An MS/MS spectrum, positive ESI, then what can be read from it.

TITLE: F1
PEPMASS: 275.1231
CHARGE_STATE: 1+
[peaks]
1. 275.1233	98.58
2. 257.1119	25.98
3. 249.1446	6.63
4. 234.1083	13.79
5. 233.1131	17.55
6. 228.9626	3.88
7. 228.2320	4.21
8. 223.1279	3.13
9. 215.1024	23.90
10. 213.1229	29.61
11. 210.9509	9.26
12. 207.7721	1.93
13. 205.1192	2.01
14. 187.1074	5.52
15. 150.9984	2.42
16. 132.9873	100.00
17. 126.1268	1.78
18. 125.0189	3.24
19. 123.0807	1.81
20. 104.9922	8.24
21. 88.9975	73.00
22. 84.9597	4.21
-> Mass differences fit H2O to 257.1119, C2H2O to 233.1131, C2H4O2 to 215.1024. RT 6.6 min.

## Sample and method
Organism or sample type: Escherichia coli
Instrument: Q Exactive
Preparation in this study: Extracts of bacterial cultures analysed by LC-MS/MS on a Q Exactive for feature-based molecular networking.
This injection: strain: Nissle
Study: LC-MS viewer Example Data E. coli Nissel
Keywords: LC-MS viewer, Feature-based Molecular Networking, Metabolomics, Test Data, KO Mutant, E. coli Nissel
Accession: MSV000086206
